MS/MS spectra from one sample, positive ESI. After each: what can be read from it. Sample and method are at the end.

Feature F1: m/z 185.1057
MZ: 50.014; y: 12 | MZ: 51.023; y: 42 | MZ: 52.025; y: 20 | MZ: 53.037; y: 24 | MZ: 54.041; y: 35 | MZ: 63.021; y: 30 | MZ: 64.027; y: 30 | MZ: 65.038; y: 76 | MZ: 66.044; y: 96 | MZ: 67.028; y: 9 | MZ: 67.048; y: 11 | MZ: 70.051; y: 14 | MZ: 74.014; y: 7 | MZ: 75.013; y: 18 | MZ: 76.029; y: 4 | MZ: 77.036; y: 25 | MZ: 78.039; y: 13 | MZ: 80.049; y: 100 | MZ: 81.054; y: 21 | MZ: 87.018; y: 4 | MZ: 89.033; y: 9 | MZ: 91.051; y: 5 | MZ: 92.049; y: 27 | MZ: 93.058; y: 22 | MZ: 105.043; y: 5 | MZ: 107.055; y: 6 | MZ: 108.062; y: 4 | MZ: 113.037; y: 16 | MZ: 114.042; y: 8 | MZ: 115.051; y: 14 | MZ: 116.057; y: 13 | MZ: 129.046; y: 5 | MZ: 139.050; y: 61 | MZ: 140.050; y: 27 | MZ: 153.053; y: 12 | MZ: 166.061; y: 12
The ion is C12H13N2+. A better scan would help confirm this. Much of the strong signal is not assigned to this ion. Observed at 110 s.

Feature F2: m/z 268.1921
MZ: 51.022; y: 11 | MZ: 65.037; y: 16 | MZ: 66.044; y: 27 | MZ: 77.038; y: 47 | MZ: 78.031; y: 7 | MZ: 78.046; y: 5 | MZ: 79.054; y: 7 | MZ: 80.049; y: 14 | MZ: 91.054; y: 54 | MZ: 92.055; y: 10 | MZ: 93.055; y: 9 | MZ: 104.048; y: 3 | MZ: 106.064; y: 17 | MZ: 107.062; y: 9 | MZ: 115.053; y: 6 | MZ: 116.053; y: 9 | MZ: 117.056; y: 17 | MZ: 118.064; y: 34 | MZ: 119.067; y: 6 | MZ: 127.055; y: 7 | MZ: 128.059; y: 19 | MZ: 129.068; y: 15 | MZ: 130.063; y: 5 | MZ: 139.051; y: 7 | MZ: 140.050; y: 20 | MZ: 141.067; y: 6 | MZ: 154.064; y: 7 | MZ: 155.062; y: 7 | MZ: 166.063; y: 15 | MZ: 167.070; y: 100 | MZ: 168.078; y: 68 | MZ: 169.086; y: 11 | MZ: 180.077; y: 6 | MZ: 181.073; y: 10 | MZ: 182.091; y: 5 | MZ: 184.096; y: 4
Tentative formulas, best first: C15H26NO3+, score 0.25. Observed at 111 s.

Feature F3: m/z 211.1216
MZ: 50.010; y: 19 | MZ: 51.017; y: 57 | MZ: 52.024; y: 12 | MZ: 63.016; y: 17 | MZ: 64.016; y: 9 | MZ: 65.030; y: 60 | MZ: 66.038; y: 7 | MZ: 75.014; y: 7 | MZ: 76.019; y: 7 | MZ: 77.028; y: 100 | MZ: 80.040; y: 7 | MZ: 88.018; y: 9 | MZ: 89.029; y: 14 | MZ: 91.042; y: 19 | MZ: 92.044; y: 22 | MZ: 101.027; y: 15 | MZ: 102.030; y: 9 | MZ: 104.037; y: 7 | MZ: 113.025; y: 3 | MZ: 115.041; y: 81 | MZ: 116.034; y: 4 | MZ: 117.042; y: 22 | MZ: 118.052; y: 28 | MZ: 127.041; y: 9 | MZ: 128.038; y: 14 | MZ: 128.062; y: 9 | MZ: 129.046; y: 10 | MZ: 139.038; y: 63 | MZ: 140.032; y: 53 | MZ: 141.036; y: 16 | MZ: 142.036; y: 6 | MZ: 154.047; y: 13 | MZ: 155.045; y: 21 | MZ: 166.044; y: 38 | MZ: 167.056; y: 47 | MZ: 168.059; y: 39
Ion formula probably C14H15N2+. A better scan would help confirm this. Much of the strong signal is not assigned to this ion. Observed at 112 s.

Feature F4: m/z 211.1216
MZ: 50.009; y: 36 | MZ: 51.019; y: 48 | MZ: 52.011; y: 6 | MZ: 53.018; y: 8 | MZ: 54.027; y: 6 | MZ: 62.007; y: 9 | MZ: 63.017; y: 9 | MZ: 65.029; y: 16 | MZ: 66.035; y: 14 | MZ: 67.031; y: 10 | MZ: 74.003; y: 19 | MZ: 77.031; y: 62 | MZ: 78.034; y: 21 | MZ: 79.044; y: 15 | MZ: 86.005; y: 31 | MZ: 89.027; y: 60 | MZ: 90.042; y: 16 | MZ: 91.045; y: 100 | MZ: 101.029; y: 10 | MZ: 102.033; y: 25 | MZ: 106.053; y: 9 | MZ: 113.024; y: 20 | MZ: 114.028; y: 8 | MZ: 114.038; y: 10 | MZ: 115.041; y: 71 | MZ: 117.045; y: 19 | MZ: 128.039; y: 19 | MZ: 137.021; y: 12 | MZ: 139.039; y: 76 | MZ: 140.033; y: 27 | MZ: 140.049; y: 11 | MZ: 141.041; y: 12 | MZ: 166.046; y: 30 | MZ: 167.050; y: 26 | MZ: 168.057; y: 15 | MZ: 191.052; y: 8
The ion is C14H15N2+. A better scan would help confirm this. Much of the strong signal is not assigned to this ion. Observed at 113 s.

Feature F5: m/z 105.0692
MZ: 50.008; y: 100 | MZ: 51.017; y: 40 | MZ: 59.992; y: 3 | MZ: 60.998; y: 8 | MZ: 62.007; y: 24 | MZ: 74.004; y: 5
The ion is C8H9+. Much of the strong signal is not assigned to this ion. Observed at 113 s.

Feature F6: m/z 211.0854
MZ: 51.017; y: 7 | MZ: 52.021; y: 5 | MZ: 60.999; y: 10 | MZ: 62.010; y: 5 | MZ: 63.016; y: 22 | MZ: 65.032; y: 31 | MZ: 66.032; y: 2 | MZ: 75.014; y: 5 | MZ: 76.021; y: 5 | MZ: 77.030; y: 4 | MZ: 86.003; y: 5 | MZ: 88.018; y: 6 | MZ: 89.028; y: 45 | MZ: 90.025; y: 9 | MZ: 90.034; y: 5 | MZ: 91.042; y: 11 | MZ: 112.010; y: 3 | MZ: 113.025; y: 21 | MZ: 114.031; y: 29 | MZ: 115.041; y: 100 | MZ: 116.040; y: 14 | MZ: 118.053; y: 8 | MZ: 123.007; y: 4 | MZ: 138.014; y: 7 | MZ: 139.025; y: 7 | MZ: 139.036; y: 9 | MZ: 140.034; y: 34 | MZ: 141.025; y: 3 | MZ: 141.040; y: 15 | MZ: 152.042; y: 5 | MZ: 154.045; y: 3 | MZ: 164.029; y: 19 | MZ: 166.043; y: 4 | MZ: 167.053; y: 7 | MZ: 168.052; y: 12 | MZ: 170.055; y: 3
Ion formula probably C13H11N2O+. A better scan would help confirm this. Much of the strong signal is not assigned to this ion. Observed at 114 s.

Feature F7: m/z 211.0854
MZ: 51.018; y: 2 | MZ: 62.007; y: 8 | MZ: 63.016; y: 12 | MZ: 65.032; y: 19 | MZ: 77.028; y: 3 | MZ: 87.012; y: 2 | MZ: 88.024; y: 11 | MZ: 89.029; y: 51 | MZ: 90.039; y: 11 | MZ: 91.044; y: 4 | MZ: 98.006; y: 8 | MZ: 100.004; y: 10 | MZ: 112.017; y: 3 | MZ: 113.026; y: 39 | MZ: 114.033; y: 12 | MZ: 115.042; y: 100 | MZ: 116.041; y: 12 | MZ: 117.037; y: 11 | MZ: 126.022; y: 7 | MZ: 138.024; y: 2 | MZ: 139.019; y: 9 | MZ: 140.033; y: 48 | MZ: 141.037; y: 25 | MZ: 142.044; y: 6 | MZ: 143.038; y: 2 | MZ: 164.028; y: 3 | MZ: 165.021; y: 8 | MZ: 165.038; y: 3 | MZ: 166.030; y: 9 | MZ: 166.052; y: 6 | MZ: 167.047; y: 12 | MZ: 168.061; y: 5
Ion formula probably C13H11N2O+. A better scan would help confirm this. Much of the strong signal is not assigned to this ion. Observed at 115 s.

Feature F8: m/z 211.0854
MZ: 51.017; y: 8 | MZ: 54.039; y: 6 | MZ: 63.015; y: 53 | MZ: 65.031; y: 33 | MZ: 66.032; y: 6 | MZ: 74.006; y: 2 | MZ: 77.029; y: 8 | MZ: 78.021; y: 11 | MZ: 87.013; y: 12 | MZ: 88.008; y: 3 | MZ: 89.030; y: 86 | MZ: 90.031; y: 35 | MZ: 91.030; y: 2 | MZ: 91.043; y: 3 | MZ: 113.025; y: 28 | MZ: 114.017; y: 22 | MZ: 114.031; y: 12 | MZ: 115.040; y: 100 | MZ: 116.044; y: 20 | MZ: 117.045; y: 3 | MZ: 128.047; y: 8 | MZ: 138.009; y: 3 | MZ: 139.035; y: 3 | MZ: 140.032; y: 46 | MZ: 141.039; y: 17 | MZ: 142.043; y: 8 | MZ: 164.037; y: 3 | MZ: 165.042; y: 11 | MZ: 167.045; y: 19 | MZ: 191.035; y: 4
Ion formula probably C13H11N2O+. A better scan would help confirm this. Much of the strong signal is not assigned to this ion. Observed at 115 s.

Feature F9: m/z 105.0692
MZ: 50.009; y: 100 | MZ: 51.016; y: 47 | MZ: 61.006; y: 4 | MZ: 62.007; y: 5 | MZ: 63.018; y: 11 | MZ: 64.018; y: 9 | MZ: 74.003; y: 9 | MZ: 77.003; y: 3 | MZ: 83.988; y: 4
The ion is C8H9+. Much of the strong signal is not assigned to this ion. Observed at 116 s.

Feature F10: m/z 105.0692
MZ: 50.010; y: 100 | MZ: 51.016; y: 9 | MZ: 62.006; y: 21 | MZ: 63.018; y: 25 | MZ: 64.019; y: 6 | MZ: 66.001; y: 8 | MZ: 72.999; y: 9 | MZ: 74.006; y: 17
The ion is C8H9+. Much of the strong signal is not assigned to this ion. Observed at 116 s.

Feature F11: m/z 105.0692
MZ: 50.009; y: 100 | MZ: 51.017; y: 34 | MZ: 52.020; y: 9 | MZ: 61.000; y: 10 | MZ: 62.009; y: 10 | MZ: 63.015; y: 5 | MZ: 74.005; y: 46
The ion is C8H9+. Much of the strong signal is not assigned to this ion. Observed at 117 s.

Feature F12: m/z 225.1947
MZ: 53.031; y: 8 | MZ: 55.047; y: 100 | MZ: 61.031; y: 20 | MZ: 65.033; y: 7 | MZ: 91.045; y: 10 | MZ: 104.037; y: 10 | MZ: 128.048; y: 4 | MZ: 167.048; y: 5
The ion is C13H25N2O+. A better scan would help confirm this. Much of the strong signal is not assigned to this ion. Observed at 118 s.

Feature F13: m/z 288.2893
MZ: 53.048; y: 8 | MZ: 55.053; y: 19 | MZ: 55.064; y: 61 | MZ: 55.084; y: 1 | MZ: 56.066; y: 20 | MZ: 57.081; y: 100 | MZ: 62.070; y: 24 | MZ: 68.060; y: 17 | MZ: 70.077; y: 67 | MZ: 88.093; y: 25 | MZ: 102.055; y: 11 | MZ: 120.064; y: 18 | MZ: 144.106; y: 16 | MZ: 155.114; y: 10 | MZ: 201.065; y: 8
Ion formula probably C17H38NO2+. A better scan would help confirm this. Much of the strong signal is not assigned to this ion. Observed at 119 s.

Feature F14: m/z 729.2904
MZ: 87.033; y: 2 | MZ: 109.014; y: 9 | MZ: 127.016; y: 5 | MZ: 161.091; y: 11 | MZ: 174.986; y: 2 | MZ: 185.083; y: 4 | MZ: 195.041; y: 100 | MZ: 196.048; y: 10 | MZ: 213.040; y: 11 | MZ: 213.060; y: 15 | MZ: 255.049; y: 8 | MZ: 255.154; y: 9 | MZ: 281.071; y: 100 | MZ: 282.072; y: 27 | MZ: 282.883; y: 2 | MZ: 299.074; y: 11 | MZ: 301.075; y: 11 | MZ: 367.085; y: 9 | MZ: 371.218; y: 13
Tentative formulas, best first: C29H49N2O19+, score 0.08. Observed at 122 s.

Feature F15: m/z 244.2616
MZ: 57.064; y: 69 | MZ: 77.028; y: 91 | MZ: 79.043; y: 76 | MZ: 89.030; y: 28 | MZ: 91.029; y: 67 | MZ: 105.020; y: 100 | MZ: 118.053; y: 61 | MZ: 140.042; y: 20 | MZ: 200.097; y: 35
Ion formula probably C15H34NO+. A better scan would help confirm this. Much of the strong signal is not assigned to this ion. Observed at 122 s.

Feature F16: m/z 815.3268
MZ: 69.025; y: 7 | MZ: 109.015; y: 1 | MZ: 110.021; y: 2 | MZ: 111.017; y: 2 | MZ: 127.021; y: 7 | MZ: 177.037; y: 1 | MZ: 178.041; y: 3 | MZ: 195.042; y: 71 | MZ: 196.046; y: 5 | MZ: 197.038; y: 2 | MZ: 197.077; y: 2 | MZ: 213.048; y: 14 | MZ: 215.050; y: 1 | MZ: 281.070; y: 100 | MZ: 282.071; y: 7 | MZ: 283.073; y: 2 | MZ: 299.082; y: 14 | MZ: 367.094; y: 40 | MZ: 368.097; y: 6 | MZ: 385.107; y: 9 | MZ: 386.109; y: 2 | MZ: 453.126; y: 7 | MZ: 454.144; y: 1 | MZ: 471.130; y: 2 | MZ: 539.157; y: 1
Ion formula probably C36H56NaO19+. A better scan would help confirm this. Observed at 125 s.
Peaks:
  453.126 C17H25O14+

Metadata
Organism: Antarctic bacteria
Mass spectrometer: Agilent QTOF
Study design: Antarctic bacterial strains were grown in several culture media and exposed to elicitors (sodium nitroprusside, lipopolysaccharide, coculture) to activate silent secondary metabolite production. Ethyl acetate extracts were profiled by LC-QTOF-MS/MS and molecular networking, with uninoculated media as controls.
Medium: ISP2
Study: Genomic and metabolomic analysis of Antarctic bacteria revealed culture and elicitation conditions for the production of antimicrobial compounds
Tags: Metabolome, Antarctic, Bacteria
